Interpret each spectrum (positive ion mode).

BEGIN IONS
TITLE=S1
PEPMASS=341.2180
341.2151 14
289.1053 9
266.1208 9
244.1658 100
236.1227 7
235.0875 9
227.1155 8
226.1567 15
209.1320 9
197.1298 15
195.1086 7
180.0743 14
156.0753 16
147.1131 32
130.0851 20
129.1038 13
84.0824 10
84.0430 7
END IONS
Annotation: Ion formula probably C16H29N4O4+. Elutes at 2.1 min.
Peak assignments: 84.0430 C4H6NO+; 130.0851 C6H12NO2+; 147.1131 C6H15N2O2+; 156.0753 C6H10N3O2+; 180.0743 C8H10N3O2+; 195.1086 C5H15N4O4+; 227.1155 C14H15N2O+; 341.2151 C16H29N4O4+ (precursor)
Structure candidates for C16H28N4O4 [M+H]+, most likely first: prolylprolyllysine, NCCCCC(NC(=O)C1CCCN1C(=O)C1CCCN1)C(=O)O (0.31); something else (0.69)

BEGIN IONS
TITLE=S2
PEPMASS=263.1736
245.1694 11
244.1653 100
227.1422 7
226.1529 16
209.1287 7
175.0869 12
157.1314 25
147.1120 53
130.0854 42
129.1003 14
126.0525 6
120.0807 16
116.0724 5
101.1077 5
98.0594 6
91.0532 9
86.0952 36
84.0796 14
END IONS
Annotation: Low-mass fragments fit 120.0807 C8H10N+, 101.1077 C5H13N2+, 86.0952 C5H12N+, 84.0796 C5H10N+. Commonly read as 120.0807 (phenylalanine immonium), 86.0952 (leucine or isoleucine immonium), though other structures fit. No confident formula. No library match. Elutes at 2.2 min.

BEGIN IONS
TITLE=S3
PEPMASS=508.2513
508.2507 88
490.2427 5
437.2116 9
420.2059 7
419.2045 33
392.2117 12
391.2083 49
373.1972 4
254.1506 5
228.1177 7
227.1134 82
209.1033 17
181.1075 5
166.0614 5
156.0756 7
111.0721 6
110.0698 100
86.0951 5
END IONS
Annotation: Likely formula C22H33N7O7 ([M+H]+, ion C22H34N7O7+). Class: Polypeptides. Elutes at 2.2 min.
Peak assignments: 86.0951 C5H12N+; 110.0698 C5H8N3+; 156.0756 C6H10N3O2+; 209.1033 C9H13N4O2+; 227.1134 C9H15N4O3+; 391.2083 C18H27N6O4+; 437.2116 C19H29N6O6+; 490.2427 C22H32N7O6+; 508.2507 C22H34N7O7+ (precursor)
Structure candidates for C22H33N7O7 [M+H]+, most likely first: CC(C)CC(NC(=O)CNC(=O)C1CCC(=O)N1)C(=O)NC(Cc1cnc[nH]1)C(=O)NC(C)C(=O)O (in silico) (0.12); CCC(C)C(NC(=O)CNC(=O)C1CCC(=O)N1)C(=O)NC(Cc1cnc[nH]1)C(=O)NC(C)C(=O)O (in silico) (0.07); something else (0.81)

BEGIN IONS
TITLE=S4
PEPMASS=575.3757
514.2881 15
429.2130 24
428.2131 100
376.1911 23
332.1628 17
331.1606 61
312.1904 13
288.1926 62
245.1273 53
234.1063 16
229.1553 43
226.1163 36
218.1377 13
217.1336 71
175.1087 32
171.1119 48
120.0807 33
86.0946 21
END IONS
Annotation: Ion formula probably C26H51N6O8+. Elutes at 2.2 min.
Peak assignments: 86.0946 C5H12N+; 120.0807 C8H10N+; 171.1119 C8H15N2O2+; 217.1336 C13H17N2O+; 229.1553 C11H21N2O3+; 234.1063 C8H16N3O5+; 245.1273 C14H17N2O2+; 312.1904 C15H26N3O4+; 331.1606 C13H23N4O6+

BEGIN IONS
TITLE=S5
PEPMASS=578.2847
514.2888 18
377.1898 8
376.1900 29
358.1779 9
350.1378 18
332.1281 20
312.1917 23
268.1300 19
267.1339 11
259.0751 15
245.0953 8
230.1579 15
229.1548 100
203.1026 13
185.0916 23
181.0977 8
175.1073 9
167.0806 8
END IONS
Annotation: Likely formula C24H43N5O9S ([M+H]+, ion C24H44N5O9S+). Elutes at 2.3 min.
Peak assignments: 167.0806 C8H11N2O2+; 175.1073 C7H15N2O3+; 185.0916 C8H13N2O3+; 203.1026 C8H15N2O4+; 229.1548 C11H21N2O3+; 332.1281 C13H22N3O5S+; 350.1378 C13H24N3O6S+; 377.1898 C16H29N2O8+

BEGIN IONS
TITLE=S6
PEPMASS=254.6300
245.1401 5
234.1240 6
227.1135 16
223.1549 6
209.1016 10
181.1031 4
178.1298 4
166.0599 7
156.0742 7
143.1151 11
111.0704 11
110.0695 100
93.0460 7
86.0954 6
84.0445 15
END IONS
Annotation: No confident formula. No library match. Elutes at 2.3 min.

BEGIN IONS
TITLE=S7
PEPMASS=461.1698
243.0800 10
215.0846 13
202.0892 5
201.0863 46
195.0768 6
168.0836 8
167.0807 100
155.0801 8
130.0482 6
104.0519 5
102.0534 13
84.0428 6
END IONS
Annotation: Ion formula probably C18H29N4O8S+. Elutes at 2.3 min.
Peak assignments: 104.0519 C4H10NS+; 130.0482 C5H8NO3+; 155.0801 C7H11N2O2+; 167.0807 C8H11N2O2+; 195.0768 C9H11N2O3+; 201.0863 C8H13N2O4+

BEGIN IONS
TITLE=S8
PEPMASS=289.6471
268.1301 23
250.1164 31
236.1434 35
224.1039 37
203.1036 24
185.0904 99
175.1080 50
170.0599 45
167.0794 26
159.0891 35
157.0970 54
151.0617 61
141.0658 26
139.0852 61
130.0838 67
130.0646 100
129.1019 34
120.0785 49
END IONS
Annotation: No confident formula. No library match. Elutes at 2.3 min.

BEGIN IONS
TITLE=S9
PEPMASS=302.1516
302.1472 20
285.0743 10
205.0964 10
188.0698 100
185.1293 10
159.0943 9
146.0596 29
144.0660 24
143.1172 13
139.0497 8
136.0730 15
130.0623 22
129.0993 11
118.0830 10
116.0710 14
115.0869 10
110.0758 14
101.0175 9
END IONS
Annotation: Ion formula probably C16H20N3O3+. A better scan would help confirm this. Elutes at 2.3 min.
Peak assignments: 115.0869 C5H11N2O+; 116.0710 C5H10NO2+; 139.0497 C6H7N2O2+; 143.1172 C7H15N2O+; 144.0660 C6H10NO3+; 146.0596 C9H8NO+; 188.0698 C11H10NO2+; 205.0964 C11H13N2O2+; 302.1472 C16H20N3O3+ (precursor)

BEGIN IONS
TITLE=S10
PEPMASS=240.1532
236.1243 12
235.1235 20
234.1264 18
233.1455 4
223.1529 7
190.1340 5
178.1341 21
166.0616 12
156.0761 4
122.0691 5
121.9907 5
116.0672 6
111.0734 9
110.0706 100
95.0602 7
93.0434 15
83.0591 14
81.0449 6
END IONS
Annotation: Low-mass fragments fit 95.0602 C5H7N2+, 81.0449 C4H5N2+. Ranked ion formulas (unconfirmed): C12H22N3S+ (51% of fragment height). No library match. Elutes at 2.4 min.

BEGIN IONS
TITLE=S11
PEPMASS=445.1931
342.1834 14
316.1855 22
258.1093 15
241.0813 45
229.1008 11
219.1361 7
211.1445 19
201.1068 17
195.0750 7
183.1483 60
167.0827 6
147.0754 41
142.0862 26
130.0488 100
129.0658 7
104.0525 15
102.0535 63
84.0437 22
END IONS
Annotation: Low-mass fragments fit 102.0535 C4H8NO2+, 84.0437 C4H6NO+. Commonly read as 84.0437 (glutamate or glutamine fragment), though other structures fit. No confident formula. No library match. Elutes at 2.4 min.

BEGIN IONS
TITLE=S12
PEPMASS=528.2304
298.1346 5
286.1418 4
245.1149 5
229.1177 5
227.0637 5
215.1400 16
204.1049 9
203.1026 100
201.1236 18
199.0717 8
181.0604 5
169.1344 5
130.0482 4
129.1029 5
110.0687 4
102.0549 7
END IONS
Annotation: Ion formula probably C22H34N5O10+. Elutes at 2.5 min.
Peak assignments: 102.0549 C4H8NO2+; 129.1029 C6H13N2O+; 130.0482 C5H8NO3+; 181.0604 C8H9N2O3+; 199.0717 C8H11N2O4+; 201.1236 C9H17N2O3+; 203.1026 C8H15N2O4+; 229.1177 C10H17N2O4+; 245.1149 C15H17O3+; 286.1418 C17H20NO3+; 298.1346 C8H20N5O7+

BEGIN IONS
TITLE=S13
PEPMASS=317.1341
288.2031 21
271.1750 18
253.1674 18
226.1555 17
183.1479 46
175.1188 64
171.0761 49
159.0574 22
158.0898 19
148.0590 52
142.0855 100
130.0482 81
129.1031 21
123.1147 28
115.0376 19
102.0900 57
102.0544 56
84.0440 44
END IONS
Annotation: Likely formula C13H20N2O7 ([M+H]+, ion C13H21N2O7+). Elutes at 2.5 min.
Peak assignments: 84.0440 C4H6NO+; 102.0544 C4H8NO2+; 102.0900 C5H12NO+; 115.0376 C5H7O3+; 130.0482 C5H8NO3+; 142.0855 C7H12NO2+; 148.0590 C5H10NO4+; 171.0761 C7H11N2O3+; 183.1479 C10H19N2O+

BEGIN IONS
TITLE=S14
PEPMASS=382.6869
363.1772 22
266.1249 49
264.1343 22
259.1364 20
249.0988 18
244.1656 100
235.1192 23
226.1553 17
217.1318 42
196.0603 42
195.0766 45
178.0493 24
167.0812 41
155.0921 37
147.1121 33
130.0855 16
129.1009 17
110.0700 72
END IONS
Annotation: No confident formula. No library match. Elutes at 2.6 min.

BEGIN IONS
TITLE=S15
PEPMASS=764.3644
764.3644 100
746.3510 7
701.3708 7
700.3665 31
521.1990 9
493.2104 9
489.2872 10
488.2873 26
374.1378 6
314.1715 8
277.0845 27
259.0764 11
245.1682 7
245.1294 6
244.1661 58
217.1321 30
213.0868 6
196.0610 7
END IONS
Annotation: Likely formula C35H53N7O10S ([M+H]+, ion C35H54N7O10S+). Elutes at 2.7 min.
Peak assignments: 217.1321 C13H17N2O+; 746.3510 C35H52N7O9S+; 764.3644 C35H54N7O10S+ (precursor)
Structure candidates for C35H53N7O10S [M+H]+, most likely first: CS(=O)CCC(NC(=O)C(N)CCC(=O)O)C(=O)N1CCCC1C(=O)NC(Cc1ccccc1)C(=O)N1CCCC1C(=O)NC(CCCCN)C(=O)O (in silico) (0.23); something else (0.77)

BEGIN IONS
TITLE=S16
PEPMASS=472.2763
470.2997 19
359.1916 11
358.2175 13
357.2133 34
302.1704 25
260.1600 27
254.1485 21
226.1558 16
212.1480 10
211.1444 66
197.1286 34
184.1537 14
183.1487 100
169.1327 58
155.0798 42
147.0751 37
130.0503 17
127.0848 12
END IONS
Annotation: Likely formula C21H37N5O7 ([M+H]+, ion C21H38N5O7+). Class: Polypeptides. Elutes at 2.7 min.
Peak assignments: 130.0503 C5H8NO3+; 147.0751 C5H11N2O3+; 155.0798 C7H11N2O2+; 169.1327 C9H17N2O+; 183.1487 C10H19N2O+; 197.1286 C10H17N2O2+; 211.1444 C11H19N2O2+; 254.1485 C12H20N3O3+; 260.1600 C11H22N3O4+; 302.1704 C13H24N3O5+; 357.2133 C16H29N4O5+

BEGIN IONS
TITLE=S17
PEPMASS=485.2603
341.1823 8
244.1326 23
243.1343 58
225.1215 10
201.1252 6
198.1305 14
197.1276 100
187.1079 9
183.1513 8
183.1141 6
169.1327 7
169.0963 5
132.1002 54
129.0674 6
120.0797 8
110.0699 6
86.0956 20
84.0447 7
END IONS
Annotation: Composition C22H37N4O8+; not identified further. A better scan would help confirm this. Elutes at 2.7 min.
Peak assignments: 84.0447 C4H6NO+; 86.0956 C5H12N+; 110.0699 C5H8N3+; 120.0797 C8H10N+; 169.0963 C8H13N2O2+; 169.1327 C9H17N2O+; 187.1079 C8H15N2O3+; 197.1276 C10H17N2O2+; 225.1215 C11H17N2O3+; 243.1343 C11H19N2O4+; 244.1326 C15H18NO2+

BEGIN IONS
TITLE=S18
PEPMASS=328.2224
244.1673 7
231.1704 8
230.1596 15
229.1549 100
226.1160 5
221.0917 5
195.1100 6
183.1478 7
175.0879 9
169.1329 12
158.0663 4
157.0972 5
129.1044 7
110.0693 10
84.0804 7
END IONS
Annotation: Likely formula C16H29N3O4 ([M+H]+, ion C16H30N3O4+). Class: Carboxylic acids and derivatives. Elutes at 2.7 min.
Peak assignments: 84.0804 C5H10N+; 157.0972 C7H13N2O2+; 169.1329 C9H17N2O+; 183.1478 C10H19N2O+; 226.1160 C10H16N3O3+; 229.1549 C11H21N2O3+; 231.1704 C11H23N2O3+
Structure candidates for C16H29N3O4 [M+H]+, most likely first: Diprotin B, CC(C)CC(NC(=O)C1CCCN1C(=O)C(N)C(C)C)C(=O)O (0.30); CCC(C)C(NC(=O)C1CCCN1C(=O)C(N)C(C)C)C(=O)O (0.30); something else (0.40)

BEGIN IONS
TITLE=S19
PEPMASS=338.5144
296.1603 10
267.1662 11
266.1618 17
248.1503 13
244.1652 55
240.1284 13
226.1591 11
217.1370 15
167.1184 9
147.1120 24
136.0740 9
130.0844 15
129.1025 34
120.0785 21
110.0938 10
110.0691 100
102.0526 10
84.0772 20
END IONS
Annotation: Low-mass fragments fit 129.1025 C6H13N2O+. No confident formula. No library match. Elutes at 2.7 min.

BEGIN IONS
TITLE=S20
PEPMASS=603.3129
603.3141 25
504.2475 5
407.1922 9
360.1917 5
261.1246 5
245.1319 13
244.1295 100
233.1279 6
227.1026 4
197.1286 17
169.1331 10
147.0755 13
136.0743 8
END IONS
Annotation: Likely CC(C)C(N)C(=O)N1CCCC1C(=O)NC(Cc1ccc(O)cc1)C(=O)N1CCCC1C(=O)NC(CCC(N)=O)C(=O)O or a close isomer (C29H42N6O8, [M+H]+). Elutes at 2.7 min.
Peak assignments: 136.0743 C8H10NO+; 147.0755 C5H11N2O3+; 169.1331 C9H17N2O+; 197.1286 C10H17N2O2+; 233.1279 C13H17N2O2+; 603.3141 C29H43N6O8+ (precursor)
Structure candidates for C29H42N6O8 [M+H]+, most likely first: CC(C)C(N)C(=O)N1CCCC1C(=O)NC(Cc1ccc(O)cc1)C(=O)N1CCCC1C(=O)NC(CCC(N)=O)C(=O)O (0.80); something else (0.20)

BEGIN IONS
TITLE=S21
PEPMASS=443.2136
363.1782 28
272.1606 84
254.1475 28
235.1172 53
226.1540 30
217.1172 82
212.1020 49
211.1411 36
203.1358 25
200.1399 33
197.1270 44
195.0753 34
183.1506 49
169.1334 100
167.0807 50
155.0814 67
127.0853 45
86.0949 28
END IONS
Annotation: Likely formula C19H32N4O9 ([M+H-H2O]+, ion C19H31N4O8+). A better scan would help confirm this. Elutes at 2.8 min.
Peak assignments: 86.0949 C5H12N+; 127.0853 C6H11N2O+; 155.0814 C7H11N2O2+; 167.0807 C8H11N2O2+; 169.1334 C9H17N2O+; 195.0753 C9H11N2O3+; 197.1270 C10H17N2O2+; 212.1020 C9H14N3O3+; 217.1172 C9H17N2O4+; 226.1540 C11H20N3O2+; 254.1475 C12H20N3O3+

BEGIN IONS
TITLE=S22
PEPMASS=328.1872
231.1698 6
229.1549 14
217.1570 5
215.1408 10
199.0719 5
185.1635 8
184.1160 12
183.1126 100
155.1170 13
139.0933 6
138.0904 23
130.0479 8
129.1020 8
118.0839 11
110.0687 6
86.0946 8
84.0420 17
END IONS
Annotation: Ion formula probably C15H26N3O5+. Elutes at 2.8 min.
Peak assignments: 86.0946 C5H12N+; 129.1020 C6H13N2O+; 130.0479 C5H8NO3+; 138.0904 C8H12NO+; 155.1170 C8H15N2O+; 183.1126 C9H15N2O2+; 185.1635 C10H21N2O+; 199.0719 C8H11N2O4+; 229.1549 C11H21N2O3+; 231.1698 C11H23N2O3+

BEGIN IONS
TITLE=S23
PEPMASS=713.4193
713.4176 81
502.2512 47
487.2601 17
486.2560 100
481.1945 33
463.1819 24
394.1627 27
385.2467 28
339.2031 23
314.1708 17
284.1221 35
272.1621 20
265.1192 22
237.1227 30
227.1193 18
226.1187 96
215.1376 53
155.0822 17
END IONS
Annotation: Likely formula C32H56N8O10 ([M+H]+, ion C32H57N8O10+). A better scan would help confirm this. Elutes at 2.8 min.
Peak assignments: 215.1376 C10H19N2O3+; 237.1227 C12H17N2O3+; 394.1627 C12H24N7O8+; 486.2560 C21H36N5O8+; 502.2512 C21H36N5O9+; 713.4176 C32H57N8O10+ (precursor)

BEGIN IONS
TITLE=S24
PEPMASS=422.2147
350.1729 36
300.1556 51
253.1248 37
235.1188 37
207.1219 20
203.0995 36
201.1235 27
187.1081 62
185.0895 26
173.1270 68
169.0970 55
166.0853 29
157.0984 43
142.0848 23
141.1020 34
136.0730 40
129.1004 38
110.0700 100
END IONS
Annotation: No confident formula. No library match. Elutes at 2.8 min.

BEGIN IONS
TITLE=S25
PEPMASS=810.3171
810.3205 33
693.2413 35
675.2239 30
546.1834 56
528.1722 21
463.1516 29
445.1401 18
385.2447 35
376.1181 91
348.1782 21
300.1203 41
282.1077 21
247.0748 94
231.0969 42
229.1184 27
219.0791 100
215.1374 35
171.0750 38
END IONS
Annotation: Ion formula probably C31H52N7O16S+. Elutes at 2.9 min.
Peak assignments: 171.0750 C7H11N2O3+; 215.1374 C10H19N2O3+; 810.3205 C31H52N7O16S+ (precursor)
Structure candidates for C31H51N7O16S [M+H]+, most likely first: CSCCC(NC(=O)C(N)CC(=O)O)C(=O)NC(CCC(=O)O)C(=O)NC(CO)C(=O)NC(C(=O)NC(CCC(=O)O)C(=O)NC(C(=O)O)C(C)C)C(C)O (in silico) (0.12); something else (0.88)

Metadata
Sample origin: Staphylococcus aureus
Acquired on: impact
Time: 5.25 h
Strain: D712
Medium: CA-MHB
Method: positive polarity, MS2
Study: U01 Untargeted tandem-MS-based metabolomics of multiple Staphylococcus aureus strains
